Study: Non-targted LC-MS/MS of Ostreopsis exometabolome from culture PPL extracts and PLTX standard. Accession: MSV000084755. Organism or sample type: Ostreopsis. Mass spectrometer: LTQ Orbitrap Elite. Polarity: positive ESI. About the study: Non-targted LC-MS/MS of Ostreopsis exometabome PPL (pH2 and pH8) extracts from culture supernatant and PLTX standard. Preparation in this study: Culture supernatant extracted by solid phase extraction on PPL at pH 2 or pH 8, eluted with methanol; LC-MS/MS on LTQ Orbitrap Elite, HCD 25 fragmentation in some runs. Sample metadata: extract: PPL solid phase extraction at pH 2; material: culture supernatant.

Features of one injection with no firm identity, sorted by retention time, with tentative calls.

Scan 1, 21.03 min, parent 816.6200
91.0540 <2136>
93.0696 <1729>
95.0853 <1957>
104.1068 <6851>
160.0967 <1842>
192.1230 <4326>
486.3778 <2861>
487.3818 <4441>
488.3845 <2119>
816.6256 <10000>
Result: Small ions: 160.0967 C7H14NO3+, 104.1068 C5H14NO+, 95.0853 C7H11+, 93.0696 C7H9+, 91.0540 C7H7+. Often a marker: 104.1068 (choline), 91.0540 (benzyl or tropylium); isomers are possible.

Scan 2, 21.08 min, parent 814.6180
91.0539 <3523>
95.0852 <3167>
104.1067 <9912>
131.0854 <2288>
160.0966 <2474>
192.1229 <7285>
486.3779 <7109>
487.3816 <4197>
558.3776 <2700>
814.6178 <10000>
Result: Small ions: 160.0966 C7H14NO3+, 131.0854 C10H11+, 104.1067 C5H14NO+, 95.0852 C7H11+, 91.0539 C7H7+. Often a marker: 104.1067 (choline), 91.0539 (benzyl or tropylium); isomers are possible.

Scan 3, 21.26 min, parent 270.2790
57.0696 <320> C4H9+
71.0852 <446> C5H11+
85.1008 <360> C6H13+
186.1353 <115>
188.1526 <93>
200.1507 <150>
214.1669 <251>
228.1817 <170>
270.2786 <10000> C17H36NO+ (precursor)
Result: The ion is C17H36NO+. A better scan would help confirm this.

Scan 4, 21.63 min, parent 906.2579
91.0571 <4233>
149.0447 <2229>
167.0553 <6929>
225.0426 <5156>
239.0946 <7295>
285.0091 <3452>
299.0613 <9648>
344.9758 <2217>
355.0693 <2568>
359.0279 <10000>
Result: Likely siloxane background ion.

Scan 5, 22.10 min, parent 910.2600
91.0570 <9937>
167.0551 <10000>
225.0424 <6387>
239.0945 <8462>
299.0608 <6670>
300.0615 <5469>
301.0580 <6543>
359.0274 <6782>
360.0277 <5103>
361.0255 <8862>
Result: Unassigned.

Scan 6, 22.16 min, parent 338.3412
69.0696 <6162> C5H9+
81.0696 <4661> C6H9+
83.0852 <9722> C6H11+
95.0852 <5786> C7H11+
97.1009 <10000> C7H13+
109.1009 <4536> C8H13+
111.1166 <5542> C8H15+
114.0911 <5161> C6H12NO+
135.1167 <5708> C10H15+
149.1323 <4600> C11H17+
Result: Ion C22H44NO+, likely [M+H]+ of C22H43NO; structure open.

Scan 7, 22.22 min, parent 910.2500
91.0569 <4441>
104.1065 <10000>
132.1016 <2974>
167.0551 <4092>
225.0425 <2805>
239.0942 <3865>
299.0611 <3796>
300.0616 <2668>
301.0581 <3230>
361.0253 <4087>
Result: Small ions: 132.1016 C6H14NO2+, 104.1065 C5H14NO+. Often a marker: 104.1065 (choline); isomers are possible.

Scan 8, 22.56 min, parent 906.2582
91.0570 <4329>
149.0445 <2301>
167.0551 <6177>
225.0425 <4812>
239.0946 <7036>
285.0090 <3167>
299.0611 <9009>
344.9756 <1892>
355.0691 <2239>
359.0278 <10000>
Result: Likely siloxane background ion.

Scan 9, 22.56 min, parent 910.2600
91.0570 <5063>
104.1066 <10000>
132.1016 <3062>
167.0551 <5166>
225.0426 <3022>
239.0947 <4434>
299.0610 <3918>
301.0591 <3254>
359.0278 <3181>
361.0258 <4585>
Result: Small ions: 132.1016 C6H14NO2+, 104.1066 C5H14NO+. Often a marker: 104.1066 (choline); isomers are possible.

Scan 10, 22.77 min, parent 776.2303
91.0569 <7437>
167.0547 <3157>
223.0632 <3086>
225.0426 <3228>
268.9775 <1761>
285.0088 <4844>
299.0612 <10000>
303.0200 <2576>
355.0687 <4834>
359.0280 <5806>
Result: Likely siloxane background ion.

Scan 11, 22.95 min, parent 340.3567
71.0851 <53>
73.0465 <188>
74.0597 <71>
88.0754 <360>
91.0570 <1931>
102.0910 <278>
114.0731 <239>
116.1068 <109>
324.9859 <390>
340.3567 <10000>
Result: Small ions: 116.1068 C6H14NO+, 102.0910 C5H12NO+, 88.0754 C4H10NO+.

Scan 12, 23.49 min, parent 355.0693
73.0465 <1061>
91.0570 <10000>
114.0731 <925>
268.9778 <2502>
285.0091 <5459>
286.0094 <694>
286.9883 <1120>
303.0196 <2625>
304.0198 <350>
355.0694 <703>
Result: Likely siloxane background ion.

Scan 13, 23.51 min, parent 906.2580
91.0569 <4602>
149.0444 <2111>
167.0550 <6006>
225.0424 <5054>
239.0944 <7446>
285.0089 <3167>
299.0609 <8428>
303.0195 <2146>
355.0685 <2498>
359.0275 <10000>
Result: Likely siloxane background ion.

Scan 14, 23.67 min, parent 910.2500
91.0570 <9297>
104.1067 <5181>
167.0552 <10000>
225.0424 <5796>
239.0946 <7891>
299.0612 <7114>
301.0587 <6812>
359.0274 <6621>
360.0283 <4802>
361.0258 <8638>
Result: Small ions: 104.1067 C5H14NO+. Often a marker: 104.1067 (choline); isomers are possible.

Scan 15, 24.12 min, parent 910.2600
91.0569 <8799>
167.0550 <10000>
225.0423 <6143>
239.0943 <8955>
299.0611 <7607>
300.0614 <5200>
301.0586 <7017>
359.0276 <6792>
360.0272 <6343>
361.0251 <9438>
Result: No annotation.

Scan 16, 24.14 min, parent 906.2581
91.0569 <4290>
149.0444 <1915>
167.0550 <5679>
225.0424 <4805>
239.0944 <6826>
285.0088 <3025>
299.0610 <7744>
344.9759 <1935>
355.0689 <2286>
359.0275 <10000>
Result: Likely siloxane background ion.

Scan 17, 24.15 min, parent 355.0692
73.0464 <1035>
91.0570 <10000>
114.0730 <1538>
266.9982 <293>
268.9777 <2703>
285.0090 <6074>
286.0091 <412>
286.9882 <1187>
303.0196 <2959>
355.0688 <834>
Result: Likely siloxane background ion.

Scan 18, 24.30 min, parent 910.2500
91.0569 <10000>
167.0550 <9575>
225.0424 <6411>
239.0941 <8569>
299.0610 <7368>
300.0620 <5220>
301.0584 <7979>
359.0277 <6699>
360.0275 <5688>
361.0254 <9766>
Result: Unknown.

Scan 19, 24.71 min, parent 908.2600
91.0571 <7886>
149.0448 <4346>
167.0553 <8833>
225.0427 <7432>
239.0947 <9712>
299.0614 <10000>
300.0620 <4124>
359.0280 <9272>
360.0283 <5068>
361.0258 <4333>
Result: Likely siloxane background ion.

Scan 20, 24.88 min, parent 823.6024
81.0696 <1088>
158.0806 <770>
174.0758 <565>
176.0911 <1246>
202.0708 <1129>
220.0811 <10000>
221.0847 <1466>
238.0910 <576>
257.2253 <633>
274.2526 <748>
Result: Small ions: 174.0758 C7H12NO4+, 158.0806 C7H12NO3+, 81.0696 C6H9+.

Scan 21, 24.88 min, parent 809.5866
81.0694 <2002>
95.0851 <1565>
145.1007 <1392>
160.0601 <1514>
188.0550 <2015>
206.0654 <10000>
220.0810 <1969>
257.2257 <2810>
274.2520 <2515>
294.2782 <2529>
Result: Small ions: 160.0601 C6H10NO4+, 145.1007 C11H13+, 95.0851 C7H11+, 81.0694 C6H9+.

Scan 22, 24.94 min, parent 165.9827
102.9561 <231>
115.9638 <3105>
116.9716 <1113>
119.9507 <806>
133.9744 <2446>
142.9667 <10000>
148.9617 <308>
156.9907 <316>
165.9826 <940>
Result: Likely inorganic or metal-containing ion.

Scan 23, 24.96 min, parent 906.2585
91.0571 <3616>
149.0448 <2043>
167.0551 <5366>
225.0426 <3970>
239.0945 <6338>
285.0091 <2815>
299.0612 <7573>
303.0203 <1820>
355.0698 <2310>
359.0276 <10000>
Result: Likely siloxane background ion.

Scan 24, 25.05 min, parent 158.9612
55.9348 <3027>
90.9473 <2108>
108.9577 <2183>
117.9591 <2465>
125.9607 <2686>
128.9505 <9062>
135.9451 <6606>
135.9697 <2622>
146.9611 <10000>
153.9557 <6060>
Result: Likely inorganic or metal-containing ion.

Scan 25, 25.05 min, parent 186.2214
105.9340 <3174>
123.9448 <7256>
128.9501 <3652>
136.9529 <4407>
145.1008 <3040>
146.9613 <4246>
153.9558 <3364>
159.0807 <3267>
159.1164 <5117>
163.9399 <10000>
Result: Ion formula probably C12H28N+. The call may need more than this one scan. Much of the strong signal is not assigned to this ion.

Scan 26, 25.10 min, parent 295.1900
85.0279 <4956> C4H5O2+
101.0228 <3738> C4H5O3+
139.1113 <2384> C9H15O+
165.0540 <1514> C9H9O3+
175.1111 <3667> C12H15O+
179.1059 <1273> C11H15O2+
193.1217 <4502> C12H17O2+
203.1061 <1691>
221.1165 <10000> C13H17O3+ loss of C4H10O
239.1270 <2306> C13H19O4+ loss of C4H8
Result: Ion C17H27O4+, likely [M+H]+ of C17H26O4; structure open.

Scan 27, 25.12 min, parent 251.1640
57.0701 <797> C4H9+
139.0388 <1226> C7H7O3+
177.0906 <235>
195.1012 <10000> C11H15O3+ loss of C4H8
209.1168 <491> C12H17O3+ loss of C3H6
251.1638 <7275> C15H23O3+ (precursor)
Result: Tentatively 3,5-Di-Tert-Butyl-4-Hydroxybenzoic Acid, CC(C)(C)c1cc(C(=O)O)cc(C(C)(C)C)c1O or a related isomer (C15H22O3, [M+H]+). Class: Benzene and substituted derivatives.
Chance of each structure for C15H22O3 [M+H]+: 3,5-Di-Tert-Butyl-4-Hydroxybenzoic Acid, CC(C)(C)c1cc(C(=O)O)cc(C(C)(C)C)c1O (28%); not listed (72%)

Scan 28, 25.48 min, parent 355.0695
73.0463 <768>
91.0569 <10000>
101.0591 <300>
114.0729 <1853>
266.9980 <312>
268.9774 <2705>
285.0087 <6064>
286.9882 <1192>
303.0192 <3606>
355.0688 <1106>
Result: Likely siloxane background ion.

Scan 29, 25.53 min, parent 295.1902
85.0280 <4368> C4H5O2+
101.0229 <3860> C4H5O3+
139.1115 <2686> C9H15O+
165.0542 <1604> C9H9O3+
175.1113 <3489> C12H15O+
179.1062 <1528> C11H15O2+
193.1220 <5078> C12H17O2+
203.1062 <1931>
221.1167 <10000> C13H17O3+ loss of C4H10O
239.1273 <2233> C13H19O4+ loss of C4H8
Result: Ion C17H27O4+, likely [M+H]+ of C17H26O4; structure open.

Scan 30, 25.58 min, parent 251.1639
57.0695 <1000> C4H9+
139.0386 <1227> C7H7O3+
177.0904 <271>
195.1010 <10000> C11H15O3+ loss of C4H8
209.1166 <407> C12H17O3+ loss of C3H6
233.1530 <266>
251.1634 <7256> C15H23O3+ (precursor)
Result: Tentatively 3,5-Di-Tert-Butyl-4-Hydroxybenzoic Acid, CC(C)(C)c1cc(C(=O)O)cc(C(C)(C)C)c1O or a related isomer (C15H22O3, [M+H]+). Class: Benzene and substituted derivatives.
Chance of each structure for C15H22O3 [M+H]+: 3,5-Di-Tert-Butyl-4-Hydroxybenzoic Acid, CC(C)(C)c1cc(C(=O)O)cc(C(C)(C)C)c1O (28%); not listed (72%)

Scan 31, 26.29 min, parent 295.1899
85.0280 <4580> C4H5O2+
101.0230 <4041> C4H5O3+
133.1008 <1279> C10H13+
139.1115 <2947> C9H15O+
165.0543 <1609> C9H9O3+
175.1115 <3411> C12H15O+
193.1219 <5200> C12H17O2+
203.1063 <1730>
221.1167 <10000> C13H17O3+ loss of C4H10O
239.1275 <2266> C13H19O4+ loss of C4H8
Result: Ion C17H27O4+, likely [M+H]+ of C17H26O4; structure open.

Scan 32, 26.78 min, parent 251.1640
57.0702 <818> C4H9+
139.0386 <1156> C7H7O3+
177.0907 <278>
195.1012 <10000> C11H15O3+ loss of C4H8
209.1166 <377>
233.1534 <280>
251.1636 <7212> C15H23O3+ (precursor)
Result: Tentatively 3,5-Di-Tert-Butyl-4-Hydroxybenzoic Acid, CC(C)(C)c1cc(C(=O)O)cc(C(C)(C)C)c1O or a related isomer (C15H22O3, [M+H]+). Class: Benzene and substituted derivatives.
Chance of each structure for C15H22O3 [M+H]+: 3,5-Di-Tert-Butyl-4-Hydroxybenzoic Acid, CC(C)(C)c1cc(C(=O)O)cc(C(C)(C)C)c1O (28%); not listed (72%)
